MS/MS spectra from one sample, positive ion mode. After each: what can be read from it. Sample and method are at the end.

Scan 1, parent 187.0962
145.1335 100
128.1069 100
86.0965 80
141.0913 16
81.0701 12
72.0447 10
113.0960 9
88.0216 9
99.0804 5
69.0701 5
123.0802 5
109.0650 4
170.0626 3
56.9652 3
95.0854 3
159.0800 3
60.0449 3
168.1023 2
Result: Neutral losses: CH2O2 to 141.0913. Fragments with one fitting formula: 141.0913 C8H13O2+, 113.0960 C7H13O+, 99.0804 C6H11O+, 81.0701 C6H9+, 69.0701 C5H9+. It comes off at 0.7 min.

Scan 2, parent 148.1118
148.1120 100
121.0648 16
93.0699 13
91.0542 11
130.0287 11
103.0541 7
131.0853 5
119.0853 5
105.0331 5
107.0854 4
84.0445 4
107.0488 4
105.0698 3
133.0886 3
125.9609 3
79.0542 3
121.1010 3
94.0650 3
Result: Ion formula probably C10H14N+. It comes off at 0.7 min.

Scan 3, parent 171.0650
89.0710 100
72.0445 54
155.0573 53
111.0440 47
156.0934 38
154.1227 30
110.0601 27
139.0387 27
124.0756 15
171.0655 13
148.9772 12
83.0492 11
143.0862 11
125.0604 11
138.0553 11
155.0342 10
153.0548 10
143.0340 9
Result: The ion is C8H11O4+. A better scan would help confirm this. It comes off at 1.0 min.

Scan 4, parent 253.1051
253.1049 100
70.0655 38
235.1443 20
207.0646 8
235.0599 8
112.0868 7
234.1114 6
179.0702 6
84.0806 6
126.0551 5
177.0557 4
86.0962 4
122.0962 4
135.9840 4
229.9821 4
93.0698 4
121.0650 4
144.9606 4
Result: Neutral losses: C2H6O to 207.0646, C2H8NO4P to 112.0868. Fragments with one fitting formula: 122.0962 C8H12N+, 112.0868 C5H10N3+, 93.0698 C7H9+, 86.0962 C5H12N+, 84.0806 C5H10N+, 70.0655 C4H8N+. It comes off at 0.6 min.

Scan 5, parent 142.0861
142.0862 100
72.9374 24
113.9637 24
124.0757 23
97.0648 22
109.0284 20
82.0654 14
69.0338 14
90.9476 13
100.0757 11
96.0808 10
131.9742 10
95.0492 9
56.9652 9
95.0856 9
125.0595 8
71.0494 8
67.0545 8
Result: The ion is C7H12NO2+. It comes off at 0.5 min.

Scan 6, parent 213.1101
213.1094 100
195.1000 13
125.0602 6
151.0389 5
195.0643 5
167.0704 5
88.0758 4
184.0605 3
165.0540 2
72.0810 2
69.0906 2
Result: Neutral losses: H2O to 195.1000. Fragments with one fitting formula: 167.0704 C9H11O3+, 88.0758 C4H10NO+, 72.0810 C4H10N+. It comes off at 0.7 min.

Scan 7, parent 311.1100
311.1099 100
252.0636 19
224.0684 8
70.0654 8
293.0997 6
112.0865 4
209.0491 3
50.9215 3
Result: Neutral losses: H2O to 293.0997. Fragments with one fitting formula: 112.0865 C5H10N3+, 70.0654 C4H8N+. It comes off at 0.6 min.

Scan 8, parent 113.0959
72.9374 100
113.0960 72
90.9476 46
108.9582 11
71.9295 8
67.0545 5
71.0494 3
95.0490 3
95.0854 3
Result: Ion formula probably C7H13O+. Much of the strong signal is not assigned to this ion. It comes off at 1.1 min.

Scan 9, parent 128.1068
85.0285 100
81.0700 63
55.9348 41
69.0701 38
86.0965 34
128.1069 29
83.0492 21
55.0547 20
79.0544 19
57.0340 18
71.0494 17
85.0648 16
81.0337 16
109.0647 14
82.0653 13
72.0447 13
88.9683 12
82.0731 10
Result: Ion C7H14NO+, likely [M+H]+ of C7H13NO; structure open. It comes off at 0.6 min.

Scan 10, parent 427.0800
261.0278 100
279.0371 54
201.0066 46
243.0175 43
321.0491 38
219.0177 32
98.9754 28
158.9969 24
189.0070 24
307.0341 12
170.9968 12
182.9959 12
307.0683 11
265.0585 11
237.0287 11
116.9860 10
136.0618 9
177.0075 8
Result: Fragments with one fitting formula: 136.0618 C5H6N5+. It comes off at 0.3 min.

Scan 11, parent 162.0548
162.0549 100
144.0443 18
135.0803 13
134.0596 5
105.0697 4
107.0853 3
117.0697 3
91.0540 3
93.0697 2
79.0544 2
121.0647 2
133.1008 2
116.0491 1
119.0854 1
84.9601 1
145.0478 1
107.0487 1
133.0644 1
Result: Ion C9H8NO2+, likely [M+H]+ of C9H7NO2; structure open. It comes off at 0.7 min.

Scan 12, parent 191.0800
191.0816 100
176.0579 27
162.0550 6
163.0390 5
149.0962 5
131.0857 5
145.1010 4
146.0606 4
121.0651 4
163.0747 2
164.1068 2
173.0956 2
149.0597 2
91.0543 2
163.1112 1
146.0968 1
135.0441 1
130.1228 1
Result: Ion C10H11N2O2+, likely [M+H]+ of C10H10N2O2; structure open. It comes off at 0.6 min.

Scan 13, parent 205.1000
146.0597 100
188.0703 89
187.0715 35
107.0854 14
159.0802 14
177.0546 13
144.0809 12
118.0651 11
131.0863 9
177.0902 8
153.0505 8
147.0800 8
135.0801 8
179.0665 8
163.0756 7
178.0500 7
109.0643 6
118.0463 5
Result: Unknown. It comes off at 0.9 min.

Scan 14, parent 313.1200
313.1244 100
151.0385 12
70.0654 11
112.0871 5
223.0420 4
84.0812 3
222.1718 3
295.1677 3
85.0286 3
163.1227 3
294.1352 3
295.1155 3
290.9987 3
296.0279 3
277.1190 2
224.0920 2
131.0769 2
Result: Fragments with one fitting formula: 163.1227 C10H15N2+, 112.0871 C5H10N3+, 85.0286 C4H5O2+, 84.0812 C5H10N+, 70.0654 C4H8N+. It comes off at 0.6 min.

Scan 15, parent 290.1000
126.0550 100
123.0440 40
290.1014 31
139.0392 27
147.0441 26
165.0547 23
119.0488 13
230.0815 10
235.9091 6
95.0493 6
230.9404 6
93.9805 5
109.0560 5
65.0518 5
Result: Tentative formulas, best first: C13H17NNaO5+ (78% of fragment height). Fragments with one fitting formula: 139.0392 C7H7O3+, 126.0550 C6H8NO2+, 123.0440 C7H7O2+, 119.0488 C8H7O+, 95.0493 C6H7O+. It comes off at 1.0 min.

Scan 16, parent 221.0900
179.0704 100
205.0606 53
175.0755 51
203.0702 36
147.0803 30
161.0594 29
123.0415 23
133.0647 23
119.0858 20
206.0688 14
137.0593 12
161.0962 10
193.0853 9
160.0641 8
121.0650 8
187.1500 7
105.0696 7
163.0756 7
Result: Fragments with one fitting formula: 121.0650 C8H9O+, 105.0696 C8H9+. It comes off at 1.0 min.

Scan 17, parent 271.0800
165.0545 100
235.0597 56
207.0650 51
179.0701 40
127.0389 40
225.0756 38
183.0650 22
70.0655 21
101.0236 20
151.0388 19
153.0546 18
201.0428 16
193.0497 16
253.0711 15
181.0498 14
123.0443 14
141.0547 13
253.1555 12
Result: Neutral losses: 2 H2O to 235.0597, CH2O2 to 225.0756, CH2O2 + H2O to 207.0650. Fragments with one fitting formula: 153.0546 C8H9O3+, 141.0547 C7H9O3+, 127.0389 C6H7O3+, 123.0443 C7H7O2+, 101.0236 C4H5O3+, 70.0655 C4H8N+. It comes off at 0.8 min.

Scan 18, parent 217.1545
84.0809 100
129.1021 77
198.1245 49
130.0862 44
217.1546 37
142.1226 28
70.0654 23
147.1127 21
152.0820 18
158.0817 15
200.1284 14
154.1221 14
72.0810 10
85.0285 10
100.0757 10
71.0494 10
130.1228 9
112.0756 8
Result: Tentatively Lys-C4:0, CCCC(=O)NC(CCCCN)C(=O)O (C10H20N2O3, [M+H]+). Likely class: Carboxylic acids and derivatives. It comes off at 0.4 min.
Structure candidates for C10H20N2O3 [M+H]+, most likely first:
Lys-C4:0, CCCC(=O)NC(CCCCN)C(=O)O 54%
C4:0 N-Acyl Lysine, CCCC(=O)NCCCCC(N)C(=O)O 4%
something else 42%

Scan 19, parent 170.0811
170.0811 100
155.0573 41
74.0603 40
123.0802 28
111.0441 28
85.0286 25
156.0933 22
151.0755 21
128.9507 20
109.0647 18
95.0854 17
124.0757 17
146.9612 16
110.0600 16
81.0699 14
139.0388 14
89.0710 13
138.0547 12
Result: Ion C8H12NO3+, likely [M+H]+ of C8H11NO3; structure open. It comes off at 1.1 min.

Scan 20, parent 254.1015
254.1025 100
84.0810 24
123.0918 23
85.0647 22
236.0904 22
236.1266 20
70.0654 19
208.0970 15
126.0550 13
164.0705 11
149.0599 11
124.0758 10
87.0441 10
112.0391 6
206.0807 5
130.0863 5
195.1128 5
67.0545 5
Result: The ion is C12H16NO5+. A better scan would help confirm this. It comes off at 0.4 min.

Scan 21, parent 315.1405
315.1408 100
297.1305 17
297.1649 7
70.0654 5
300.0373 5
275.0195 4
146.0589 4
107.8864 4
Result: Neutral losses: H2O to 297.1305. Fragments with one fitting formula: 70.0654 C4H8N+. It comes off at 1.1 min.

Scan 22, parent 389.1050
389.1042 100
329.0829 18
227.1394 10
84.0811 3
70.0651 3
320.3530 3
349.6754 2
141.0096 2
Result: Fragments with one fitting formula: 84.0811 C5H10N+, 70.0651 C4H8N+. It comes off at 0.5 min.

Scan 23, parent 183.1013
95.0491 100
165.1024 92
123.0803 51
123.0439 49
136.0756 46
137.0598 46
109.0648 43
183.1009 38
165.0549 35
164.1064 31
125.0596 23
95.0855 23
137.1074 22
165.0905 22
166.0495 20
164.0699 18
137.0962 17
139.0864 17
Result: Ion C10H15O3+, likely [M+H]+ of C10H14O3; structure open. It comes off at 0.5 min.
Structure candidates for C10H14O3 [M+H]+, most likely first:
Ramulosin, CC1CC2CCCC(O)=C2C(=O)O1 7%
7-deoxyloganetic aldehyde, CC1CCC2C(C=O)=COC(O)C12 5%
Phomopone A, CC1CCC2=C(CCC(O)C2=O)O1 3%
something else 85%

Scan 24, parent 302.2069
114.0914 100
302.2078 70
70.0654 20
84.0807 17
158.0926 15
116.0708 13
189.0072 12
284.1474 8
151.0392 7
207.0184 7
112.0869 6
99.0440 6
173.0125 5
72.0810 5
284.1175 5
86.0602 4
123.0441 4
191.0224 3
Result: Main product ions: 158.0926 C6H12N3O2+, 151.0392 C8H7O3+, 116.0708 C5H10NO2+, 114.0914 C6H12NO+, 84.0807 C5H10N+, 70.0654 C4H8N+. Ion formula probably C14H28N3O4+. It comes off at 0.4 min.

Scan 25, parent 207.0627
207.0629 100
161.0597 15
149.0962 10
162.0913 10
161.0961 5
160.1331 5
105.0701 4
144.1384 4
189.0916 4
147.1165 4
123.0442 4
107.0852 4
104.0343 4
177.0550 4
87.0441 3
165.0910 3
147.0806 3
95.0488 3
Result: Fragments with one fitting formula: 123.0442 C7H7O2+, 107.0852 C8H11+, 105.0701 C8H9+, 104.0343 C3H6NO3+, 95.0488 C6H7O+, 87.0441 C4H7O2+. It comes off at 0.9 min.

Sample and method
Species: Homo sapiens
MS platform: Q Exactive
Preparation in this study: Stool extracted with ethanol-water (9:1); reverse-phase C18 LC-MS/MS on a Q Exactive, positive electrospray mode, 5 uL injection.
Treatment: sleep restriction/sleep loss
Method: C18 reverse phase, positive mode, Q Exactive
Material: stool
Extract: ethanol-water (9:1)
Time: visit 2
Title: ONR Primary - Stool
